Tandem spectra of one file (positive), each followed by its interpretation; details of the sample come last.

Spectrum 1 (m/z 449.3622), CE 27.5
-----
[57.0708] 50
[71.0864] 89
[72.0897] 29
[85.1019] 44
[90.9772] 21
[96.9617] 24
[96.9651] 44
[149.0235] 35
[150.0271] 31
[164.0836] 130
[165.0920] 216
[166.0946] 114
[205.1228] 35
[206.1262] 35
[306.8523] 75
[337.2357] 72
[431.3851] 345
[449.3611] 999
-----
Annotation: Composition C26H50NaO4+; not identified further. This ion alone may not settle the call. It comes off at 7.6 min.

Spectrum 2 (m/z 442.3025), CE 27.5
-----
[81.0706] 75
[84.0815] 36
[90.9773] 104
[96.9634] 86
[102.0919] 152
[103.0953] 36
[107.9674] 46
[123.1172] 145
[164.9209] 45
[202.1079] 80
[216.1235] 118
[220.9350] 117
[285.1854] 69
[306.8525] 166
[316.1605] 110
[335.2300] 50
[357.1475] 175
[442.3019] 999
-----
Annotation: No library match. Formula: undetermined. Low-mass fragments fit 123.1172 C9H15+, 102.0919 C5H12NO+, 84.0815 C5H10N+, 81.0706 C6H9+. It comes off at 6.3 min.

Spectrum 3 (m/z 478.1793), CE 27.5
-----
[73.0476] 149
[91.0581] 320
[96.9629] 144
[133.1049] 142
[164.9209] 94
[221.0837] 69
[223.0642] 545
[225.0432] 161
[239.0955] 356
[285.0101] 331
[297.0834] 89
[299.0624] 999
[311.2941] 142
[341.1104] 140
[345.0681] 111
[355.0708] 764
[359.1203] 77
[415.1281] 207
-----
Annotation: Reads as siloxane background ion. Confidence 0.95. It comes off at 6.0 min.

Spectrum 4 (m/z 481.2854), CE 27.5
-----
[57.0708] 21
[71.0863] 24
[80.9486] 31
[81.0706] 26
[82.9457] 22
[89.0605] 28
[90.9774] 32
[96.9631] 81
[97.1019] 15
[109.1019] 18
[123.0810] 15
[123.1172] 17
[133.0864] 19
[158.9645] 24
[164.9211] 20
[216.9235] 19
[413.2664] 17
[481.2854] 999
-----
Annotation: Best ion formula, uncertain: C28H43NaO3P+. This ion alone may not settle the call. It comes off at 6.0 min.

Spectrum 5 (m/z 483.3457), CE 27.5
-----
[69.0706] 26 [C5H9+]
[80.9485] 44
[89.0604] 212
[90.0638] 29
[90.9774] 35
[96.9650] 52
[125.0964] 26 [C8H13O+]
[133.0862] 185
[135.1173] 65 [C10H15+]
[149.1176] 31 [C7H17O3+]
[164.9209] 26
[171.0055] 33
[177.1128] 28
[220.9354] 27
[329.1731] 60 [C18H26NaO4+]
[343.1890] 40 [C19H28NaO4+]
[357.1479] 90
[483.3455] 999 [precursor]
-----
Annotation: C29H48NaO4+; most likely C29H48O4 as [M+Na]+. No structure assigned. Likely class: Benzene and substituted derivatives. Confidence 0.87. It comes off at 7.8 min.
Chance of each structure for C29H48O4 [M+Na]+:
  1-O-decyl 2-O-undecyl benzene-1,2-dicarboxylate, CCCCCCCCCCCOC(=O)c1ccccc1C(=O)OCCCCCCCCCC (18%)
  CC(C)CCCCCCCCOC(=O)c1ccccc1C(=O)OCCCCCCCC(C)C (6%)
  other (76%)

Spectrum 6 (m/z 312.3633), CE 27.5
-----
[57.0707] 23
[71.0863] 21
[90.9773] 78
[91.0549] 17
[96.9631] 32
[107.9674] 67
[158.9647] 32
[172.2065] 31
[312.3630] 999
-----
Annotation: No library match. Formula: undetermined. Low-mass fragments fit 172.2065 C11H26N+, 91.0549 C7H7+, 71.0863 C5H11+. The spectrum may be mixed. It comes off at 6.8 min.

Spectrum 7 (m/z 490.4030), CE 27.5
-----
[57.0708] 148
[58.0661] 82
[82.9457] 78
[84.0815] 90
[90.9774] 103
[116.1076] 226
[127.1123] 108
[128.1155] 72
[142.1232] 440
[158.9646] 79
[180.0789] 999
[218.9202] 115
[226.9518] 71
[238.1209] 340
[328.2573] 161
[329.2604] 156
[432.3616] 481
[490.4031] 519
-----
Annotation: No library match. Tentative formulas, best first: C27H57NO4P+ 0.21; C28H57ClNO3+ 0.18. Low-mass fragments fit 142.1232 C8H16NO+, 127.1123 C8H15O+, 116.1076 C6H14NO+, 84.0815 C5H10N+. It comes off at 6.7 min.

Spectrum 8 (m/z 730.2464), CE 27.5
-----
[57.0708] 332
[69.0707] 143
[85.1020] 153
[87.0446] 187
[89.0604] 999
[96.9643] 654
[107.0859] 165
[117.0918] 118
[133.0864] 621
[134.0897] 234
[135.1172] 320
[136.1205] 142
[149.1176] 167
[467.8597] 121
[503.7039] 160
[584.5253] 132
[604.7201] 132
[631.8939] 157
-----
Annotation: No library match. Formula: undetermined. Low-mass fragments fit 149.1176 C7H17O3+, 135.1172 C10H15+, 133.0864 C6H13O3+, 117.0918 C6H13O2+, 107.0859 C8H11+, 89.0604 C4H9O2+, 87.0446 C4H7O2+. It comes off at 6.2 min.

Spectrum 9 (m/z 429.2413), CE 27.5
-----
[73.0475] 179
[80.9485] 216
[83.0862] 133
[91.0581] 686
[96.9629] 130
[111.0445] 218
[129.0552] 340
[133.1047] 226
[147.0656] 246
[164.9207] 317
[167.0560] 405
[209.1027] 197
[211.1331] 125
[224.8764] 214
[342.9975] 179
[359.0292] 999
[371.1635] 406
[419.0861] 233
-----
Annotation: Reads as magnesium adduct ion (MgC14H37N4O9+). A better scan would help confirm this. Confidence 0.74. It comes off at 6.2 min.

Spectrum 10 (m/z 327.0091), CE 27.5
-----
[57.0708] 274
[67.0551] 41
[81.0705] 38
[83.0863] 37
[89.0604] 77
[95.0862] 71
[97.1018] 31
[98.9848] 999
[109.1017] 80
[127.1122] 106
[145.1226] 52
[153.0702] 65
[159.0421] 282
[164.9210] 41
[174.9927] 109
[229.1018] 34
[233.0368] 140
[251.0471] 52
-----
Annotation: Best ion formula, uncertain: C9H19Cl3O4P+. The spectrum may be mixed. It comes off at 7.6 min.

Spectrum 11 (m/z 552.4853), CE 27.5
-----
[57.0708] 222 [C4H9+]
[69.0707] 105 [C5H9+]
[71.0863] 221 [C5H11+]
[83.0863] 157 [C6H11+]
[85.1019] 178 [C6H13+]
[89.0604] 999
[95.0861] 126 [C7H11+]
[107.0861] 155 [C8H11+]
[109.1018] 138 [C8H13+]
[121.1016] 179 [C9H13+]
[133.0864] 869
[135.1172] 869 [C10H15+]
[149.1175] 132 [C7H17O3+]
[149.1329] 113 [C11H17+]
[177.1125] 193
[191.1800] 188 [C14H23+]
[195.1233] 106 [C8H19O5+]
[239.1492] 136 [C10H23O6+]
-----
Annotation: C30H66NO7+; most likely C30H62O7 as [M+NH4]+. No structure assigned. Confidence 0.73. The spectrum may be mixed. It comes off at 6.8 min.
Chance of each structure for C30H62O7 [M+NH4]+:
  CCCCCCCCCCCCCCCCCCOCCOCCOCCOCCOCCOCCO (41%)
  other (59%)

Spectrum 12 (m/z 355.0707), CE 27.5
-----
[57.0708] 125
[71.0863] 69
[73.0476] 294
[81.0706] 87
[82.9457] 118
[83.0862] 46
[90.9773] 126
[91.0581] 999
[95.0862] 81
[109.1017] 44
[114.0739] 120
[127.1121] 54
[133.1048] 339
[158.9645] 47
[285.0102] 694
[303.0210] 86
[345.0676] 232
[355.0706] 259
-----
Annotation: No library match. Formula: undetermined. Low-mass fragments fit 127.1121 C8H15O+, 95.0862 C7H11+, 81.0706 C6H9+. It comes off at 7.2 min.

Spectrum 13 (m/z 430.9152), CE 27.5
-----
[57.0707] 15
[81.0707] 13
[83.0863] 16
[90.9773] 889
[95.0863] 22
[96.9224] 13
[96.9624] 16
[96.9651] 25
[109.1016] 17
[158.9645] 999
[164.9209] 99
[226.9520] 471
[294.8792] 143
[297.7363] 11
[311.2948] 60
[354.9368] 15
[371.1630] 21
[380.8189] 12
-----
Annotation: Reads as salt cluster ion (C6H6O12Na7+). Confidence 0.84. It comes off at 6.6 min.

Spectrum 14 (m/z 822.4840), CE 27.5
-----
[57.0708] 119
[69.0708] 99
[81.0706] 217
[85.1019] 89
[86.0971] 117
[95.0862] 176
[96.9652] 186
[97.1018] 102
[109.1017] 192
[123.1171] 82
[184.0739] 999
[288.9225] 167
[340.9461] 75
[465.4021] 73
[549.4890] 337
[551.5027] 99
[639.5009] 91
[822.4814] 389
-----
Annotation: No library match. Formula: undetermined. Low-mass fragments fit 123.1171 C9H15+, 109.1017 C8H13+, 97.1018 C7H13+, 95.0862 C7H11+, 86.0971 C5H12N+, 85.1019 C6H13+, 81.0706 C6H9+. It comes off at 6.4 min.

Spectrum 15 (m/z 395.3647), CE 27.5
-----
[69.0707] 29 [C5H9+]
[81.0706] 26
[83.0863] 33 [C6H11+]
[89.0604] 135
[95.0863] 36 [C7H11+]
[96.9631] 48
[97.1018] 32 [C7H13+]
[109.1017] 36 [C8H13+]
[121.1016] 26
[123.9414] 35
[133.0863] 72
[135.1173] 64 [C10H15+]
[164.9209] 44
[177.1127] 29
[180.1749] 27
[197.2017] 485 [C12H25N2+]
[377.3533] 691 [C24H45N2O+ loss of H2O]
[395.3641] 999 [precursor]
-----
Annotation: Best ion formula, uncertain: C24H47N2O2+. Confidence 0.78. It comes off at 7.7 min.
Chance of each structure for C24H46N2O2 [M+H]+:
  1,14-diazacyclohexacosane-2,15-dione, O=C1CCCCCCCCCCCNC(=O)CCCCCCCCCCCN1 (35%)
  other (65%)

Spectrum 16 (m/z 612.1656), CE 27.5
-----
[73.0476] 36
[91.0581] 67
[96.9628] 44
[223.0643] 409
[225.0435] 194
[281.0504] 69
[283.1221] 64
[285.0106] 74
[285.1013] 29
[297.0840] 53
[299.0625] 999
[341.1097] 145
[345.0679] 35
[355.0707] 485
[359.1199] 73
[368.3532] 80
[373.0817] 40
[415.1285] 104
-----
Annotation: Reads as siloxane background ion. Confidence 0.95. It comes off at 7.1 min.

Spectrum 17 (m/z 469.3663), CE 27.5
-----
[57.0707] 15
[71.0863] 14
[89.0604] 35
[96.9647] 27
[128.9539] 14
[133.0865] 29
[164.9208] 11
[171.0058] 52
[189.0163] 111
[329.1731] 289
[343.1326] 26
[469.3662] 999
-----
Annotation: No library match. Formula: undetermined. Low-mass fragments fit 133.0865 C6H13O3+, 89.0604 C4H9O2+. The spectrum may be mixed. It comes off at 7.6 min.

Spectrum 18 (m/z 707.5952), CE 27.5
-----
[58.0661] 514 [C3H8N+]
[84.0815] 219 [C5H10N+]
[96.9650] 50
[102.0917] 38
[123.1173] 175 [C9H15+]
[140.1437] 361 [C9H18N+]
[164.9215] 33
[166.1592] 179 [C11H20N+]
[258.1700] 107 [C13H24NO4+]
[311.2952] 146 [C20H39O2+]
[368.3530] 999 [C23H46NO2+]
[368.3762] 55
[372.6901] 29
[380.2827] 34
[394.3687] 81 [C25H48NO2+]
[423.3230] 355 [C24H43N2O4+]
[568.4595] 71 [C33H62NO6+]
[707.5948] 570 [precursor]
-----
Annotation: Best ion formula, uncertain: C42H79N2O6+. Confidence 0.61. It comes off at 6.4 min.
Chance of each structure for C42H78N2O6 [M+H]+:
  CCCCCCCCCCCCCCCCCC(=O)OCCN1C(C)(C)CC(OC(=O)CCC(=O)OC2CC(C)(C)NC(C)(C)C2)CC1(C)C (in silico) (12%)
  other (88%)

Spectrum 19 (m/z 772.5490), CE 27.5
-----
[57.0707] 14
[60.0817] 13
[71.0862] 13
[83.0863] 15
[86.0971] 52 [C5H12N+]
[89.0604] 97
[93.0706] 13
[96.9641] 15
[104.1075] 14
[107.0861] 25
[121.1016] 19
[133.0863] 84
[135.1173] 86 [C10H15+]
[149.1175] 16
[177.1126] 26
[184.0739] 999 [C5H15NO4P+]
[191.1798] 16
[259.1701] 25
-----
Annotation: Likely the lipid PC 34:3;O (C42H78NO9P, [M+H]+). A better scan would help confirm this. Confidence 0.81. It comes off at 6.6 min.

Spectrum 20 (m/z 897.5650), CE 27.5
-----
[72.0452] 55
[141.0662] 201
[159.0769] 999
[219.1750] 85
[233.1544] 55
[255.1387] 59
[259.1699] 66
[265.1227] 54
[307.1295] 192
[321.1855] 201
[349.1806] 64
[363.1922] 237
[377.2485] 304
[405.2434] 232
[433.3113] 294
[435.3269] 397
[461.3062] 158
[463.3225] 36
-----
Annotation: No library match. Formula: undetermined. Low-mass fragments fit 159.0769 C6H11N2O3+, 141.0662 C6H9N2O2+. It comes off at 6.8 min.

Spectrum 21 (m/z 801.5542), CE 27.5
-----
[96.9641] 17
[184.0739] 74
[219.1749] 999 [C15H23O+ from *Cc1cc(C(C)(C)C)c(O)c(C(C)(C)C)c1]
-----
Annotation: Likely Irganox 3114, CC(C)(C)c1cc(Cn2c(=O)n(Cc3cc(C(C)(C)C)c(O)c(C(C)(C)C)c3)c(=O)n(Cc3cc(C(C)(C)C)c(O)c(C(C)(C)C)c3)c2=O)cc(C(C)(C)C)c1O (C48H69N3O6, [M+NH4]+). A better scan would help confirm this. Confidence 0.72. It comes off at 6.5 min.
Chance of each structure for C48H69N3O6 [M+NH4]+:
  Irganox 3114, CC(C)(C)c1cc(Cn2c(=O)n(Cc3cc(C(C)(C)C)c(O)c(C(C)(C)C)c3)c(=O)n(Cc3cc(C(C)(C)C)c(O)c(C(C)(C)C)c3)c2=O)cc(C(C)(C)C)c1O (72%)
  other (28%)

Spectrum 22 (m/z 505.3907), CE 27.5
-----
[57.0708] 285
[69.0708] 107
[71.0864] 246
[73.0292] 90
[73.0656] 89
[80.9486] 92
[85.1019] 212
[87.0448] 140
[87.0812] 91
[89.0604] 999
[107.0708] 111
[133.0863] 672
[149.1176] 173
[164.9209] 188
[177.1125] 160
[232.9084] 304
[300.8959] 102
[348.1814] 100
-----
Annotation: Reads as multiply charged ion. This ion alone may not settle the call. Confidence 0.90. It comes off at 5.9 min.

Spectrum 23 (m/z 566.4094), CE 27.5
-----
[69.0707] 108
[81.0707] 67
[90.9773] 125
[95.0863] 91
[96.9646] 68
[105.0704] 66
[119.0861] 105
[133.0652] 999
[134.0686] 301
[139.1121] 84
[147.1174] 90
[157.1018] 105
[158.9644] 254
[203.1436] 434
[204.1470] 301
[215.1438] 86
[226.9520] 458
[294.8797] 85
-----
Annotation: Canthaxanthin (Euglenanone), CC(C=CC=C(C)C=CC1=C(C)C(=O)CCC1(C)C)=CC=CC=C(C)C=CC=C(C)C=CC1=C(C)C(=O)CCC1(C)C or a close isomer (C40H52O2, [M+H]+). Likely class: Prenol lipids. What was isolated is the M+1 isotope of that ion. Confidence 0.91. It comes off at 6.5 min.

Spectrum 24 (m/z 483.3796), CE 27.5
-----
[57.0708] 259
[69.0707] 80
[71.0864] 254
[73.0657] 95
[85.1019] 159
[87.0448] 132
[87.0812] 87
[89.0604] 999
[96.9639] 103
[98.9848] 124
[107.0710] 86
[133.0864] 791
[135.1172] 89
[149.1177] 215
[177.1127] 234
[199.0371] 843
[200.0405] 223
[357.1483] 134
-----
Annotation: Reads as multiply charged ion. This ion alone may not settle the call. Confidence 0.90. It comes off at 5.9 min.

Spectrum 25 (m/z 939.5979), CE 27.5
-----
[96.9643] 12
[219.1749] 18 [C15H23O+ from *Cc1cc(C(C)(C)C)c(O)c(C(C)(C)C)c1]
[631.3989] 7 [C38H56NaO6+]
[639.4279] 6 [C39H59O7+]
[661.4091] 35 [C39H58NaO7+]
[939.5976] 999 [precursor]
-----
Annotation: Likely CC(C)(C)c1cc(CCC(=O)OCC(CO)(COC(=O)CCc2cc(C(C)(C)C)c(O)c(C(C)(C)C)c2)COC(=O)CCc2cc(C(C)(C)C)c(O)c(C(C)(C)C)c2)cc(C(C)(C)C)c1O (C56H84O10, [M+Na]+). Confidence 0.73. It comes off at 6.1 min.
Chance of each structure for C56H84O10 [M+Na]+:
  CC(C)(C)c1cc(CCC(=O)OCC(CO)(COC(=O)CCc2cc(C(C)(C)C)c(O)c(C(C)(C)C)c2)COC(=O)CCc2cc(C(C)(C)C)c(O)c(C(C)(C)C)c2)cc(C(C)(C)C)c1O (73%)
  other (27%)

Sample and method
Species: Homo sapiens
Instrument: Thermo Q Exactive Orbitrap
Preparation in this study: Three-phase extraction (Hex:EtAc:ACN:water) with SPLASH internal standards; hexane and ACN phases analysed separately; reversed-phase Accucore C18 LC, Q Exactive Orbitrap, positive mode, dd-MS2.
Sample metadata: extract: acetonitrile phase (polar lipids); clinical group: healthy; material: adipose tissue; sample source: Abdominal WAT; chromatography: Reversed phase; Thermo Accucore C18 (150 x 2.1mm,2.6um)
Study: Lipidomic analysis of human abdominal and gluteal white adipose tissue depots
